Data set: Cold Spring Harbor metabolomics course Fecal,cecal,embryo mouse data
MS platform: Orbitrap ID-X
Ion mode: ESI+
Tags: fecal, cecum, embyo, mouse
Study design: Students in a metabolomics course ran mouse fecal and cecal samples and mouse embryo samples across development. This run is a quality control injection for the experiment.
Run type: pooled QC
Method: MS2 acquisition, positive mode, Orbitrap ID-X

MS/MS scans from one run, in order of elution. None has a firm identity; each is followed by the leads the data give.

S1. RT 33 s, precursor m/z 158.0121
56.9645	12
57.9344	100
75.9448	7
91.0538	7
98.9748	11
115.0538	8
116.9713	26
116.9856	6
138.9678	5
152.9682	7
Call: Likely inorganic or metal-containing ion. Estimated probability 0.65.

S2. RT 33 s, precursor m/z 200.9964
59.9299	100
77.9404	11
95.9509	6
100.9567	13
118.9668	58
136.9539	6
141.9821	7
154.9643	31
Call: Likely inorganic or metal-containing ion. Estimated probability 0.80.

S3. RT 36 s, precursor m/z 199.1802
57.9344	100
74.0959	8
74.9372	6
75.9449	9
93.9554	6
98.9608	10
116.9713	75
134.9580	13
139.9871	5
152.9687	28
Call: Likely inorganic or metal-containing ion. Estimated probability 0.80.

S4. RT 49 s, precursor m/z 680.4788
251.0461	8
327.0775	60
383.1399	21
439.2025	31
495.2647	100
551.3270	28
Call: The ion is C42H67NO4P+.

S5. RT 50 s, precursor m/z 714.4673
107.0489	21 "C7H7O+ hydroxybenzyl"
141.0654	21 "C6H9N2O2+"
147.0801	8 "C10H11O+"
149.0594	7 "C9H9O2+"
159.0760	100 "C6H11N2O3+"
163.1113	14 "C11H15O+"
203.1425	5 "C14H19O+"
219.1739	13 "C15H23O+ from *Cc1cc(C(C)(C)C)c(O)c(C(C)(C)C)c1"
307.1281	80
325.1384	9 "C15H21N2O6+"
363.1905	5
455.1791	7
Call: Likely Antioxidant 697, CC(C)(C)c1cc(CCC(=O)OCCNC(=O)C(=O)NCCOC(=O)CCc2cc(C(C)(C)C)c(O)c(C(C)(C)C)c2)cc(C(C)(C)C)c1O (C40H60N2O8, [M+NH4]+). Likely class: Carboxylic acids and derivatives. Estimated probability 0.85.
Candidates for C40H60N2O8 [M+NH4]+, with the chance of each: Antioxidant 697, CC(C)(C)c1cc(CCC(=O)OCCNC(=O)C(=O)NCCOC(=O)CCc2cc(C(C)(C)C)c(O)c(C(C)(C)C)c2)cc(C(C)(C)C)c1O, p=0.85 | something else, p=0.15

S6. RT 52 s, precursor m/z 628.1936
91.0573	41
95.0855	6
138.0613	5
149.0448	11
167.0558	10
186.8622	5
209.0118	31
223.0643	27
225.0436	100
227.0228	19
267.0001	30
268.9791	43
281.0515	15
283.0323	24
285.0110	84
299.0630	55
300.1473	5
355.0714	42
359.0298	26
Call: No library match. Formula: undetermined. By mass alone: 167.0558 C6H7N4O2+, 149.0448 C6H5N4O+.

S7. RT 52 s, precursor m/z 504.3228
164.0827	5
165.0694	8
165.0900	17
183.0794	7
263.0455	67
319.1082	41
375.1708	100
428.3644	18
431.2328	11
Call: Tentative composition C29H47NO4P+.

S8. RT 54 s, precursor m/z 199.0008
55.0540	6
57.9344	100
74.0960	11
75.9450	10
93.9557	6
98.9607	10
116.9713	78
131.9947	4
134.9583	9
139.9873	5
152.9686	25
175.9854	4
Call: Likely inorganic or metal-containing ion. Estimated probability 0.80.

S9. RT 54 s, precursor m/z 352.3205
67.0538	88 "C5H7+"
69.0695	31 "C5H9+"
79.0537	23 "C6H7+"
81.0694	100 "C6H9+"
83.0486	8 "C5H7O+"
83.0850	19 "C6H11+"
91.0539	16 "C7H7+"
93.0694	19 "C7H9+"
95.0486	5 "C6H7O+"
95.0850	87 "C7H11+"
97.0642	5 "C6H9O+"
97.1008	10 "C7H13+"
105.0695	10 "C8H9+"
107.0850	15 "C8H11+"
109.1006	40 "C8H13+"
119.0847	8 "C9H11+"
121.1009	13 "C9H13+"
123.1163	12 "C9H15+"
133.1005	6 "C10H13+"
135.1163	13 "C10H15+"
137.1323	5 "C10H17+"
161.1328	5
Call: Ion C22H42NO2+, likely [M+NH4]+ of C22H38O2; structure open. Likely class: Fatty Acyls. Estimated probability 0.87.

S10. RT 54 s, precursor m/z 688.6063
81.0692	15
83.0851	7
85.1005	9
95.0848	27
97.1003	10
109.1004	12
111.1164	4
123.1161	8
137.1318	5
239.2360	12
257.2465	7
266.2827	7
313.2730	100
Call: Tentative composition C40H82NO7+.

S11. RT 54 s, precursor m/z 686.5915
81.0692	29 "C6H9+"
83.0847	12 "C6H11+"
85.1003	10 "C6H13+"
93.0693	7 "C7H9+"
95.0848	26 "C7H11+"
97.1008	8 "C7H13+"
109.1003	19 "C8H13+"
121.1010	4 "C9H13+"
123.1162	7 "C9H15+"
135.1161	7 "C10H15+"
239.2358	10 "C16H31O+"
257.2466	10 "C16H33O2+"
313.2729	100
339.2898	5
Call: Ion C40H80NO7+, likely [M+NH4]+ of C40H76O7; structure open. Estimated probability 0.81.

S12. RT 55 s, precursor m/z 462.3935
67.0539	7 "C5H7+"
81.0695	14 "C6H9+"
91.0541	7 "C7H7+"
95.0848	11 "C7H11+"
105.0692	7 "C8H9+"
109.1006	8 "C8H13+"
119.0849	7 "C9H11+"
121.0642	11 "C8H9O+"
137.0955	20 "C9H13O+"
149.0956	12 "C10H13O+"
151.0750	21 "C9H11O2+"
160.0746	7 "C10H10NO+"
164.0829	20 "C10H12O2+•"
164.1066	20 "C10H14NO+"
165.0905	100 "C10H13O2+"
166.0942	17
188.1063	10 "C12H14NO+"
191.1058	8 "C12H15O2+"
202.1223	15 "C13H16NO+"
205.1211	10 "C13H17O2+"
426.3724	36
444.3790	19
Call: Ion C29H52NO3+, likely [M+H]+ of C29H51NO3; structure open. Likely class: Prenol lipids. Estimated probability 0.74.
Candidates for C29H51NO3 [M+H]+, with the chance of each: Cc1c(C)c2c(c(C)c1O)CC(NO)C(C)(CCCC(C)CCCC(C)CCCC(C)C)O2 (in silico), p=0.14 | something else, p=0.86

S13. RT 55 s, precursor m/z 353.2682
67.0538	91 "C5H7+"
69.0694	31 "C5H9+"
71.0851	42 "C5H11+"
79.0537	54 "C6H7+"
81.0694	100 "C6H9+"
83.0850	19 "C6H11+"
91.0537	46 "C7H7+"
93.0694	52 "C7H9+"
95.0486	21 "C6H7O+"
95.0850	68 "C7H11+"
97.1007	14 "C7H13+"
99.0803	11 "C6H11O+"
105.0694	22 "C8H9+"
107.0850	24 "C8H11+"
109.1007	24 "C8H13+"
119.0848	21 "C9H11+"
121.1007	26 "C9H13+"
131.0852	12 "C10H11+"
135.1160	14 "C10H15+"
145.1008	14 "C11H13+"
147.1160	18 "C11H15+"
163.1477	10 "C12H19+ (loss of C9H18O4)"
Call: A weak lead: MG 18:3, C21H36O4, [M+H]+. Estimated probability 0.54.

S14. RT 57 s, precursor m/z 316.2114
58.0647	11 "C3H8N+"
62.0596	6 "C2H8NO+"
67.0537	4 "C5H7+"
79.0536	4 "C6H7+"
81.0693	27 "C6H9+"
84.0802	33 "C5H10N+"
85.0641	13 "C5H9O+"
87.0434	8 "C4H7O2+"
95.0850	5 "C7H11+"
99.0434	32 "C5H7O2+"
102.0907	100 "C5H12NO+"
115.0383	21 "C5H7O3+"
123.1161	24 "C9H15+ (loss of C7H15NO5)"
128.1062	5 "C7H14NO+ (loss of C9H16O4)"
159.0645	28 "C7H11O4+ (loss of C9H19NO)"
176.0912	9 "C7H14NO4+ (loss of C9H16O)"
216.1226	49 "C10H18NO4+ (loss of C6H12O)"
Call: Tentatively COC(=O)CCC(=O)OCCN1C(C)(C)CC(O)CC1(C)C (C16H29NO5, [M+H]+). Estimated probability 0.54.
Candidates for C16H29NO5 [M+H]+, with the chance of each: COC(=O)CCC(=O)OCCN1C(C)(C)CC(O)CC1(C)C, p=0.54 | CC1(C)CC(O)CC(C)(C)N1CCOC(=O)CCCC(=O)O (in silico), p=0.04 | something else, p=0.42

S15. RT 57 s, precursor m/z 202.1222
103.0535	5 "C8H7+ (loss of C5H9NO)"
130.0645	13 "C9H8N+ (loss of C4H8O)"
131.0725	14 "C9H9N+•"
144.0803	12 "C10H10N+ (loss of C3H6O)"
145.0881	18 "C10H11N+•"
146.0960	9 "C10H12N+ (loss of C3H4O)"
159.0675	11 "C10H9NO+•"
173.0830	7
174.0910	100 "C11H12NO+ (loss of C2H4)"
202.1224	16 "C13H16NO+ precursor"
Call: Tentatively 6-ethoxy-2,4-dimethylquinoline, CCOc1ccc2nc(C)cc(C)c2c1 (C13H15NO, [M+H]+). Estimated probability 0.66.
Candidates for C13H15NO [M+H]+, with the chance of each: 6-ethoxy-2,4-dimethylquinoline, CCOc1ccc2nc(C)cc(C)c2c1, p=0.66 | something else, p=0.34
